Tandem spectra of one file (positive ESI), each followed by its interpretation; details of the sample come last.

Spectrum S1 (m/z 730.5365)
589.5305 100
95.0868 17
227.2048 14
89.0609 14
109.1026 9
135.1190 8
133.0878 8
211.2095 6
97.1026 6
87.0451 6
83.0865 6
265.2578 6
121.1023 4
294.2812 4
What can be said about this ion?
Ion formula probably C40H77NO8P+. Estimated probability 0.80. Retention 9.9 min.
Annotated peaks: m/z 83.0865 C6H11+; m/z 589.5305 C35H74O4P+

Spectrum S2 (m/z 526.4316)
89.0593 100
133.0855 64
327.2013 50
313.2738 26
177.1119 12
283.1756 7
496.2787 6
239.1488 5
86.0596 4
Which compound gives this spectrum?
Ion C27H60NO8+, likely [M+NH4]+ of C27H56O8; structure open. Estimated probability 0.87. Retention 10.0 min.
Ranked candidates for C27H56O8 [M+NH4]+: CCCCCCCCCCCCCOCCOCCOCCOCCOCCOCCOCCO 18%; CCCCCCCCCCCC(C)OCCOCCOCCOCCOCCOCCOCCO (in silico) 6%; other 76%
Annotated peaks: m/z 239.1488 C10H23O6+; m/z 283.1756 C12H27O7+; m/z 327.2013 C14H31O8+

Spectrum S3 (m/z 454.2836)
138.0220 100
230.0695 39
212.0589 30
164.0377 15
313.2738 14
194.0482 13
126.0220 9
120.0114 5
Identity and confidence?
Candidate ion formulas, none certain: C21H44NO7S+ (score 0.36, explains 100%). Retention 10.0 min.

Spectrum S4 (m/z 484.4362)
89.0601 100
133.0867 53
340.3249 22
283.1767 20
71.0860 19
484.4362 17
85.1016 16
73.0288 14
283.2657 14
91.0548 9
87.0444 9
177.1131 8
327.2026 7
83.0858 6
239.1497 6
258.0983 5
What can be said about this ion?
By mass alone: 91.0548 C7H7+, 89.0601 C4H9O2+, 87.0444 C4H7O2+, 85.1016 C6H13+, 83.0858 C6H11+, 73.0288 C3H5O2+, 71.0860 C5H11+. Retention 10.0 min.

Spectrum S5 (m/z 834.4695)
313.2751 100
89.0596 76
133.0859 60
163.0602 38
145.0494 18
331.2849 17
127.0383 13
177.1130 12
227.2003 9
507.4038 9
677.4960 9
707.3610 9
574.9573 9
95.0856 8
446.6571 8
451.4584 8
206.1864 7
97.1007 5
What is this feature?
By mass alone: 163.0602 C6H11O5+, 133.0859 C6H13O3+, 97.1007 C7H13+, 95.0856 C7H11+, 89.0596 C4H9O2+. Retention 10.0 min.

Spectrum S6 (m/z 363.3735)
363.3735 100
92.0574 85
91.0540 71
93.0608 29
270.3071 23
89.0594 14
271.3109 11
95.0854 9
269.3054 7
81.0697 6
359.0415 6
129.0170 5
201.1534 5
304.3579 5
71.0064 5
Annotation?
Ion formula probably C24H47N2+. This ion alone may not settle the call. Retention 10.1 min.

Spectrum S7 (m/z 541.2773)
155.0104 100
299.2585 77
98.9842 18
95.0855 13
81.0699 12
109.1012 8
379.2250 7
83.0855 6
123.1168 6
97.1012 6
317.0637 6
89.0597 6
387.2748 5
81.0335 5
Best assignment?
Tentatively the lipid LPI 15:0 (C24H47O12P, [M+H-H2O]+). Estimated probability 0.67. Retention 10.1 min.
Annotated peaks: m/z 81.0335 C5H5O+; m/z 81.0699 C6H9+; m/z 83.0855 C6H11+; m/z 89.0597 C4H9O2+; m/z 95.0855 C7H11+; m/z 97.1012 C7H13+; m/z 98.9842 H4O4P+; m/z 109.1012 C8H13+; m/z 123.1168 C9H15+; m/z 155.0104 C3H8O5P+; m/z 299.2585 C18H35O3+; m/z 317.0637 C9H18O10P+; m/z 379.2250 C18H36O6P+; m/z 387.2748 C21H39O6+

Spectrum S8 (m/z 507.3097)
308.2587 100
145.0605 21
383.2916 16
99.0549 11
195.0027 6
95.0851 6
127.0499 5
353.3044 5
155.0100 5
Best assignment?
By mass alone: 145.0605 C5H9N2O3+, 127.0499 C5H7N2O2+, 99.0549 C4H7N2O+, 95.0851 C7H11+. Retention 10.1 min.

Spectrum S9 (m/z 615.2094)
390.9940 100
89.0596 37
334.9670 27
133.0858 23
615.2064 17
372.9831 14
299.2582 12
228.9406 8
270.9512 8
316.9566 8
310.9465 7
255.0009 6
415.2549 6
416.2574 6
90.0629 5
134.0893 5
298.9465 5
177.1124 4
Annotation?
By mass alone: 133.0858 C6H13O3+, 89.0596 C4H9O2+. Retention 10.1 min.

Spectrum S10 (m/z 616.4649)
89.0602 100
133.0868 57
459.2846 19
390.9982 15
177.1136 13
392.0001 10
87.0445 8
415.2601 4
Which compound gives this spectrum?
Ion C30H66NO11+, likely [M+NH4]+ of C30H62O11; structure open. This scan alone may not settle the call. Estimated probability 0.70. Retention 10.1 min.
Ranked candidates for C30H62O11 [M+NH4]+: CCCCCCCCCCOCCOCCOCCOCCOCCOCCOCCOCCOCCOCCO 15%; other 85%
Annotated peaks: m/z 87.0445 C4H7O2+; m/z 89.0602 C4H9O2+; m/z 133.0868 C6H13O3+

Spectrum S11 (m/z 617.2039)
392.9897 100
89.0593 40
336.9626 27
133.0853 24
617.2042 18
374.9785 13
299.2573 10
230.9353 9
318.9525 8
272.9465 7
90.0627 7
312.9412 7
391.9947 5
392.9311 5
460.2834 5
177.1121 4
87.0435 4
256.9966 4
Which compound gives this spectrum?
By mass alone: 89.0593 C4H9O2+. Candidate ion formulas, none certain: C22H37N2O18+ (score 0.37, explains 79%). Retention 10.1 min.

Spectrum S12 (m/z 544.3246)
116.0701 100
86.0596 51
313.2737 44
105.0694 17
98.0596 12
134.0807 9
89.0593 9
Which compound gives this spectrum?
Candidate ion formulas, none certain: C24H51NO10P+ (score 0.79, explains 97%); C26H46N3O9+ (score 0.09, explains 95%). If right, neutral C24H50NO10P, [M+H]+. If C24H51NO10P+: main product ions: 313.2737 C19H37O3+, 134.0807 C5H12NO3+, 116.0701 C5H10NO2+, 105.0694 C8H9+, 98.0596 C5H8NO+, 89.0593 C4H9O2+, 86.0596 C4H8NO+. Retention 10.1 min.

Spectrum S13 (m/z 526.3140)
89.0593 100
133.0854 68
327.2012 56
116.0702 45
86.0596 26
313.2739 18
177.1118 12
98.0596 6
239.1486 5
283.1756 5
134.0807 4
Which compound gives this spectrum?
By mass alone: 116.0702 C5H10NO2+, 89.0593 C4H9O2+, 86.0596 C4H8NO+. Candidate ion formulas, none certain: C24H49NO9P+ (score 0.39, explains 100%). Retention 10.1 min.

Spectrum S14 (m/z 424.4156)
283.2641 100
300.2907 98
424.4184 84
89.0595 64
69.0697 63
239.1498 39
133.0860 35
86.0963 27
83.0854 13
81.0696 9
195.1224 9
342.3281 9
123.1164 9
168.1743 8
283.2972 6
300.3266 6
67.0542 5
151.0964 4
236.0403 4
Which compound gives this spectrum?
By mass alone: 168.1743 C11H22N+, 133.0860 C6H13O3+, 123.1164 C9H15+, 89.0595 C4H9O2+, 86.0963 C5H12N+, 83.0854 C6H11+, 81.0696 C6H9+, 69.0697 C5H9+, 67.0542 C5H7+. Retention 10.1 min.

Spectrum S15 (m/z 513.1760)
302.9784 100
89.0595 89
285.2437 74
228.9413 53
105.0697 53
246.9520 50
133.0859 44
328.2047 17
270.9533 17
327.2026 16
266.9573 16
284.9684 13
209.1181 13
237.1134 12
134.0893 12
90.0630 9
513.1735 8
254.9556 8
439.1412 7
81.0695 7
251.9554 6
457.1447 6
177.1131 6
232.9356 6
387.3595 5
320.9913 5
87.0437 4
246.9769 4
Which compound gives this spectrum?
By mass alone: 133.0859 C6H13O3+, 105.0697 C8H9+, 89.0595 C4H9O2+, 81.0695 C6H9+. Retention 10.1 min.

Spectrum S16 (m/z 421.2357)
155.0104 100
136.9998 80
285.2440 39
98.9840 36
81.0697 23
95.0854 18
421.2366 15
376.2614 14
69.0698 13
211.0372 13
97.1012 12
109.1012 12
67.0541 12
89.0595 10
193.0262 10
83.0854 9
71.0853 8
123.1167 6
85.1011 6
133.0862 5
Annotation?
Likely the lipid LPG 14:0 (C20H41O9P, [M+H-2H2O]+). Estimated probability 0.74. Retention 10.1 min.
Annotated peaks: m/z 67.0541 C5H7+; m/z 69.0698 C5H9+; m/z 71.0853 C5H11+; m/z 81.0697 C6H9+; m/z 83.0854 C6H11+; m/z 85.1011 C6H13+; m/z 89.0595 C4H9O2+; m/z 95.0854 C7H11+; m/z 97.1012 C7H13+; m/z 98.9840 H4O4P+; m/z 109.1012 C8H13+; m/z 123.1167 C9H15+; m/z 133.0862 C6H13O3+; m/z 136.9998 C3H6O4P+; m/z 155.0104 C3H8O5P+; m/z 193.0262 C6H10O5P+; m/z 211.0372 C6H12O6P+; m/z 421.2366 C20H38O7P+ (precursor)

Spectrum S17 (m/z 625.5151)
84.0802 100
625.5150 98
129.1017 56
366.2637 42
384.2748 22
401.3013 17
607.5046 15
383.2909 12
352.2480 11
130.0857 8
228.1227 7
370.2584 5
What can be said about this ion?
Ion C36H69N2O6+, likely [M+H]+ of C36H68N2O6; structure open. Estimated probability 0.81. Retention 10.1 min.
Annotated peaks: m/z 84.0802 C5H10N+; m/z 129.1017 C6H13N2O+; m/z 130.0857 C6H12NO2+; m/z 228.1227 C11H18NO4+; m/z 352.2480 C20H34NO4+; m/z 366.2637 C21H36NO4+; m/z 370.2584 C20H36NO5+; m/z 383.2909 C21H39N2O4+; m/z 384.2748 C21H38NO5+; m/z 401.3013 C21H41N2O5+; m/z 607.5046 C36H67N2O5+; m/z 625.5150 C36H69N2O6+ (precursor)

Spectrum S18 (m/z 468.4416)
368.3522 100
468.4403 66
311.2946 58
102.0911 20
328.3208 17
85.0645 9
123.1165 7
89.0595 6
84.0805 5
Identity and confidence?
Likely CCCCCCCCCCCCCCCCCC(=O)OCCN1C(C)(C)CC(O)CC1(C)C or a close isomer (C29H57NO3, [M+H]+). Estimated probability 0.71. Retention 10.2 min.
Ranked candidates for C29H57NO3 [M+H]+: CCCCCCCCCCCCCCCCCC(=O)OCCN1C(C)(C)CC(O)CC1(C)C 71%; other 29%
Annotated peaks: m/z 84.0805 C5H10N+; m/z 85.0645 C5H9O+; m/z 102.0911 C5H12NO+; m/z 123.1165 C9H15+; m/z 311.2946 C20H39O2+; m/z 328.3208 C20H42NO2+; m/z 368.3522 C23H46NO2+; m/z 468.4403 C29H58NO3+ (precursor)

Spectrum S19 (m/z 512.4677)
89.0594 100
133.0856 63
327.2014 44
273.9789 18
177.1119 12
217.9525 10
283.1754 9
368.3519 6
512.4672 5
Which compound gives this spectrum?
Ion formula probably C31H62NO4+. Estimated probability 0.81. Retention 10.2 min.
Annotated peaks: m/z 368.3519 C23H46NO2+; m/z 512.4672 C31H62NO4+ (precursor)

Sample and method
Sample origin: Streptomyces coelicolor
Instrument: Orbitrap ID-X
Study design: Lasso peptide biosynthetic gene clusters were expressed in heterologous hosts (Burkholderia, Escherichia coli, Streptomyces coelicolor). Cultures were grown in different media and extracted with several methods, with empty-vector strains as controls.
Sample: method: Orbitrap ID-X LC-MS/MS; extract: butanol
Data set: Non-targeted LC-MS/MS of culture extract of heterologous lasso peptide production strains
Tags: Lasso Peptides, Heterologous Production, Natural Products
